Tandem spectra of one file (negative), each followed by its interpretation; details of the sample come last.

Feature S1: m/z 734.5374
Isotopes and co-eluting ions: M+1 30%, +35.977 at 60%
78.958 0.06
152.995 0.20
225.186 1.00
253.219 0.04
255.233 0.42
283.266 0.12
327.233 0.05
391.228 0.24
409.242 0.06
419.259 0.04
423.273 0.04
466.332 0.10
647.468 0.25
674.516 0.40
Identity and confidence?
Likely formula C38H76NO7P ([M+HCOO]-, ion C39H77NO9P-). Likely class: Glycerophospholipids. RT = 9.3 min CE 25.
Fragment ions: 225.186 C14H25O2-; 255.233 C16H31O2-; 283.266 C18H35O2-; 391.228 C19H36O6P-; 419.259 C21H40O6P-; 466.332 C23H49NO6P-; 647.468 C35H68O8P-; 674.516 C37H73NO7P-

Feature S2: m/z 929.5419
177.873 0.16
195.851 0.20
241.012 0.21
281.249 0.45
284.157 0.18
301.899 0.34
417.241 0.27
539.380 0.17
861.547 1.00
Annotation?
Composition C46H83NaO15P-; not identified further. This ion alone may not settle the call. RT = 9.3 min CE 25.

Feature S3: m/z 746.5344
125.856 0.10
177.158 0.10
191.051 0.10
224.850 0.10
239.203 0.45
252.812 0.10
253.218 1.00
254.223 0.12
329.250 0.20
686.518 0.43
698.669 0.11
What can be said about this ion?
Likely formula C39H76NO7P ([M+HCOO]-, ion C40H77NO9P-). A better scan would help confirm this. RT = 9.4 min CE 25.
Fragment ions: 239.203 C15H27O2-; 253.218 C16H29O2-; 329.250 C22H33O2-

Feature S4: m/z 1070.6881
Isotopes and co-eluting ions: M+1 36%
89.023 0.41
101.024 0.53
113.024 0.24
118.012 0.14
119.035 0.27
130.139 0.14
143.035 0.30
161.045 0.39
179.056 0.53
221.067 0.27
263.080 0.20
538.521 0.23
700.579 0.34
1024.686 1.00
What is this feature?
Composition C53H100NO20-; not identified further. RT = 9.4 min CE 25.

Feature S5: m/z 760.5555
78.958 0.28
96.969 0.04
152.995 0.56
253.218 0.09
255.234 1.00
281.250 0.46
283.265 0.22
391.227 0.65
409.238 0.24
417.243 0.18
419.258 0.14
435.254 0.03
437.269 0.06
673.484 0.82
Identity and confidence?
Ion formula probably C41H79NO9P-. RT = 9.5 min CE 25.
Fragment ions: 152.995 C3H6O5P-; 253.218 C16H29O2-; 255.234 C16H31O2-; 281.250 C18H33O2-; 283.265 C18H35O2-; 391.227 C19H36O6P-; 409.238 C19H38O7P-; 417.243 C21H38O6P-; 419.258 C21H40O6P-; 437.269 C21H42O7P-; 673.484 C37H70O8P-

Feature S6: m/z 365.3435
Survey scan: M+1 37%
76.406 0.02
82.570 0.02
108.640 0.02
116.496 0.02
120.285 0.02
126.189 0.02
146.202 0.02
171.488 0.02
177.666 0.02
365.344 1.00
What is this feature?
Composition C24H45O2-; not identified further. Possibly formed in the source. RT = 9.6 min CE 25.

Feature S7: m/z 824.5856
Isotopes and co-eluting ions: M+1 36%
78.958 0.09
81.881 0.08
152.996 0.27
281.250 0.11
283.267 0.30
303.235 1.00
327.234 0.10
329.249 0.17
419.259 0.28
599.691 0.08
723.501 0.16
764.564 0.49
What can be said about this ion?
Ion formula probably C46H83NO9P-. RT = 9.7 min CE 25.
Fragment ions: 152.996 C3H6O5P-; 281.250 C18H33O2-; 303.235 C20H31O2-; 327.234 C22H31O2-; 329.249 C22H33O2-; 723.501 C41H72O8P-; 764.564 C44H79NO7P-

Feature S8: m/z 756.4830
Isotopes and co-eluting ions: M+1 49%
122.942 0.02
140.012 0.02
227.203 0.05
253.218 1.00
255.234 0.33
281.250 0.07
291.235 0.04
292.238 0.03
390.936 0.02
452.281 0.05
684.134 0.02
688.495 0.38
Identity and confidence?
Formula candidates: C40H71NO10P-, score 0.49. RT = 9.7 min CE 25.

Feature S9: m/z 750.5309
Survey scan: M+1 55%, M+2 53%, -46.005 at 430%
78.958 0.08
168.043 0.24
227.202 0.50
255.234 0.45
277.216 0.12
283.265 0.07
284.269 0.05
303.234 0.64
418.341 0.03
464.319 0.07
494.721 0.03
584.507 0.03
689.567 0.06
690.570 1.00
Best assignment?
Composition C39H77NO10P-; not identified further. This ion alone may not settle the call. RT = 9.8 min CE 25.
Fragment ions: 168.043 C4H11NO4P-; 227.202 C14H27O2-; 255.234 C16H31O2-; 283.265 C18H35O2-; 303.234 C20H31O2-

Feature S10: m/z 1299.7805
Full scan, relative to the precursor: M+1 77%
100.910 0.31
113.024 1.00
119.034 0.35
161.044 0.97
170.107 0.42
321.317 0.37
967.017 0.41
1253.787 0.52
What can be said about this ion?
Ion formula probably C63H115N2O25-. A better scan would help confirm this. RT = 9.9 min CE 25.

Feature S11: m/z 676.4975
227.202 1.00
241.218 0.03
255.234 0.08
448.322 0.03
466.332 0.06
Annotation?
Likely formula C36H72NO8P ([M-H]-, ion C36H71NO8P-). Likely class: Glycerophospholipids. The spectrum may be mixed. RT = 10.0 min CE 25.
Fragment ions: 227.202 C14H27O2-; 255.234 C16H31O2-; 466.332 C23H49NO6P-

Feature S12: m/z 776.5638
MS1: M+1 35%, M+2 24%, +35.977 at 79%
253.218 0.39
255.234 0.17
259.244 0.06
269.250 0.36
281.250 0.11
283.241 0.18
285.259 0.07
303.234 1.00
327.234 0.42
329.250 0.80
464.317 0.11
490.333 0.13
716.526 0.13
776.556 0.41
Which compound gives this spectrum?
Likely formula C45H80NO7P ([M-H]-, ion C45H79NO7P-). RT = 10.0 min CE 25.
Fragment ions: 253.218 C16H29O2-; 255.234 C16H31O2-; 259.244 C19H31-; 269.250 C17H33O2-; 281.250 C18H33O2-; 285.259 C21H33-; 303.234 C20H31O2-; 327.234 C22H31O2-; 329.250 C22H33O2-; 464.317 C23H47NO6P-; 490.333 C25H49NO6P-; 776.556 C45H79NO7P- (precursor)

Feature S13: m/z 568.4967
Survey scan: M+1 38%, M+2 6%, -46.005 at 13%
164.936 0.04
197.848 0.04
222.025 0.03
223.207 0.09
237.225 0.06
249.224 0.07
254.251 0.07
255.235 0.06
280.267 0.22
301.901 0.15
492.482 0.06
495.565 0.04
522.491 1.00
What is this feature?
Composition C34H66NO5-; not identified further. Likely class: Sphingolipids. A better scan would help confirm this. RT = 10.1 min CE 25.
Fragment ions: 223.207 C15H27O-; 522.491 C33H64NO3-

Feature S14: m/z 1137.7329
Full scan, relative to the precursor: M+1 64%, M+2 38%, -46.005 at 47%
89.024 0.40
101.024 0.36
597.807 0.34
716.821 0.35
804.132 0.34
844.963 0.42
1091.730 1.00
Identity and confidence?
Ion formula probably C57H105N2O20-. A better scan would help confirm this. RT = 10.1 min CE 25.

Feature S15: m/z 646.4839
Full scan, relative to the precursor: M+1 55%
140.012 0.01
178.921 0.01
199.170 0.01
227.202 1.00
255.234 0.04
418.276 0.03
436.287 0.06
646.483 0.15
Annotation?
Likely the lipid PE O-30:1 (C35H70NO7P, [M-H]-). RT = 10.2 min CE 25.
Fragment ions: 227.202 C14H27O2-; 646.483 C35H69NO7P- (precursor)

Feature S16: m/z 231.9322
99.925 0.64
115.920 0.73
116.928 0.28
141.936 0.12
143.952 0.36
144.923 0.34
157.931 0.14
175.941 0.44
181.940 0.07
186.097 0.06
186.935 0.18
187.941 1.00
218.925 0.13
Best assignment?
Reads as inorganic or metal-containing ion. RT = 10.3 min CE 25.

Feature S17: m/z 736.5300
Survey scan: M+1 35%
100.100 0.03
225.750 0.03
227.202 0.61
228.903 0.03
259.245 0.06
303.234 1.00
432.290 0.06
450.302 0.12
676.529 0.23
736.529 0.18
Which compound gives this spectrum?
Likely formula C42H76NO7P ([M-H]-, ion C42H75NO7P-). Likely class: Glycerophospholipids. RT = 10.3 min CE 25.
Fragment ions: 227.202 C14H27O2-; 259.245 C19H31-; 303.234 C20H31O2-; 432.290 C22H43NO5P-; 736.529 C42H75NO7P- (precursor)

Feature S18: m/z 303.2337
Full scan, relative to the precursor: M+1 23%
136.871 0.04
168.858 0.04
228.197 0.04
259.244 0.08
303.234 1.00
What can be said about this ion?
Ion formula probably C20H31O2-. Possibly formed in the source. RT = 10.3 min CE 25.

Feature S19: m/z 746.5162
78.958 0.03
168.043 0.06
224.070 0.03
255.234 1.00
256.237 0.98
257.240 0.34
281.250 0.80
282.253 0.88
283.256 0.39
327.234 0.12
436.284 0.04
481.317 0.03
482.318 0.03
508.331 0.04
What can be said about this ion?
Tentatively the lipid PE O-38:7 (C43H74NO7P, [M-H]-). The spectrum may be mixed. RT = 10.4 min CE 25.
Fragment ions: 168.043 C4H11NO4P-; 255.234 C16H31O2-; 281.250 C18H33O2-; 327.234 C22H31O2-

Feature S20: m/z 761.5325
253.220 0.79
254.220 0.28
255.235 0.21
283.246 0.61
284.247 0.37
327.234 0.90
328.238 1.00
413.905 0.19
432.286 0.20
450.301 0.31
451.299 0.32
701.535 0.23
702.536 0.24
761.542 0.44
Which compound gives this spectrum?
Ion formula probably C44H75NO7P-. The selected precursor is its M+1 isotope peak. RT = 10.5 min CE 25.

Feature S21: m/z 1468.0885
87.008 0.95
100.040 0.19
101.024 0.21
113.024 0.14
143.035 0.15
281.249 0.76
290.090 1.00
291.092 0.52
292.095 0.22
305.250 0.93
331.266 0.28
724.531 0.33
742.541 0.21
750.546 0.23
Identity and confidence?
Not annotated. The spectrum may be mixed. RT = 11.0 min CE 25.

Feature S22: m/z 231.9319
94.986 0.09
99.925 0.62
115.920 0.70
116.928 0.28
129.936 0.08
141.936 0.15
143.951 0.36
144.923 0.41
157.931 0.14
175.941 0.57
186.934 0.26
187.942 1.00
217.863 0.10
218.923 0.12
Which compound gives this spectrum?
Reads as inorganic or metal-containing ion. RT = 11.1 min CE 25.

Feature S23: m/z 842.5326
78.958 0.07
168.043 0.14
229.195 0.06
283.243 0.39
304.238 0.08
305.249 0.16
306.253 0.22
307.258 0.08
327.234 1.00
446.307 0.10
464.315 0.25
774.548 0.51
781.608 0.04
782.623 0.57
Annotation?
Tentatively the lipid PE O-40:7 (C45H78NO7P, [M-H+HCOONa]-). This ion alone may not settle the call. The spectrum may be mixed. RT = 11.1 min CE 25.
Fragment ions: 305.249 C20H33O2-; 327.234 C22H31O2-; 446.307 C30H40NO2-; 774.548 C45H77NO7P-

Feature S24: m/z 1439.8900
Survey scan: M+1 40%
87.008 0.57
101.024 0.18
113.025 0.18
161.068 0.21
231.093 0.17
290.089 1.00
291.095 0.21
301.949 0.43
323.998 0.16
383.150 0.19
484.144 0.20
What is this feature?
Tentatively GM2 d20:1/20:0, CCCCCCCCCCCCCCCC=CC(O)C(COC1OC(CO)C(OC2OC(CO)C(OC3OC(CO)C(O)C(O)C3NC(C)=O)C(OC3(C(=O)O)CC(O)C(NC(C)=O)C(C(O)C(O)CO)O3)C2O)C(O)C1O)NC(=O)CCCCCCCCCCCCCCCCCCC or a related isomer (C71H129N3O26, [M-H]-). The selected precursor is its M+1 isotope peak. RT = 11.2 min CE 25.

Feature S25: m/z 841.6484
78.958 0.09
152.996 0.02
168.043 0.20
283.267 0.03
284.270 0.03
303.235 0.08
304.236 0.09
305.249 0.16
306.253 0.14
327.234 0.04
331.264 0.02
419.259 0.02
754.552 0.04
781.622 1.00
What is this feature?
Ion formula probably C47H90N2O8P-. The spectrum may be mixed. RT = 11.2 min CE 25.

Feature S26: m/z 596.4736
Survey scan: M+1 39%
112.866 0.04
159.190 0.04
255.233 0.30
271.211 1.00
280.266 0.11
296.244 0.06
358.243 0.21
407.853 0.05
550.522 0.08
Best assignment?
Tentatively 2-(hexadecanoylamino)-3-hexadecanoylsulfanylpropanoic acid, CCCCCCCCCCCCCCCC(=O)NC(CSC(=O)CCCCCCCCCCCCCCC)C(=O)O or a related isomer (C35H67NO4S, [M-H]-). Likely class: Carboxylic acids and derivatives. RT = 11.2 min CE 25.
Fragment ions: 255.233 C16H31O2-; 271.211 C16H31OS-; 280.266 C18H34NO-; 358.243 C19H36NO3S-
Structure candidates for C35H67NO4S [M-H]-, most likely first: 2-(hexadecanoylamino)-3-hexadecanoylsulfanylpropanoic acid, CCCCCCCCCCCCCCCC(=O)NC(CSC(=O)CCCCCCCCCCCCCCC)C(=O)O (55%); none of these (45%)

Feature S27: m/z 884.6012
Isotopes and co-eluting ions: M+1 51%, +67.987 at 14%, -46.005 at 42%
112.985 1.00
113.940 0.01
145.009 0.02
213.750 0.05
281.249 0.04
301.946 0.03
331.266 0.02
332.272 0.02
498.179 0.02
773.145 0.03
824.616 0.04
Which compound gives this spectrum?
Composition C46H88NNaO11P-; not identified further. This ion alone may not settle the call. RT = 11.3 min CE 25.

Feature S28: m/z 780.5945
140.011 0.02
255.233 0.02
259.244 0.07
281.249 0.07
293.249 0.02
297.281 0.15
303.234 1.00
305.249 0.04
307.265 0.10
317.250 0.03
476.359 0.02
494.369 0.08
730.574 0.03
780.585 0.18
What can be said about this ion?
Likely formula C45H84NO7P ([M-H]-, ion C45H83NO7P-). Likely class: Glycerophospholipids. The spectrum may be mixed. RT = 11.4 min CE 25.
Fragment ions: 259.244 C19H31-; 281.249 C18H33O2-; 297.281 C19H37O2-; 303.234 C20H31O2-; 307.265 C20H35O2-; 780.585 C45H83NO7P- (precursor)

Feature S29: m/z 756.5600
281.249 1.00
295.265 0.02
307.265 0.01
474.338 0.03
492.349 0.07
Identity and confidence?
Ion formula probably C42H79NO8P-. This ion alone may not settle the call. The spectrum may be mixed. RT = 11.4 min CE 25.
Fragment ions: 281.249 C18H33O2-; 492.349 C25H51NO6P-

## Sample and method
Species: Homo sapiens
Acquired on: ABI Sciex 6600 TripleTOF
Sample metadata: material: Cultured cells; genotype: circLARP2 knockout; strain: PLC/PRF/5 (PLC) hepatocellular carcinoma cell line; chromatography: HILIC; ACQUITY UPLC BEH Amide (100 x 2.1mm,1.7um)
Data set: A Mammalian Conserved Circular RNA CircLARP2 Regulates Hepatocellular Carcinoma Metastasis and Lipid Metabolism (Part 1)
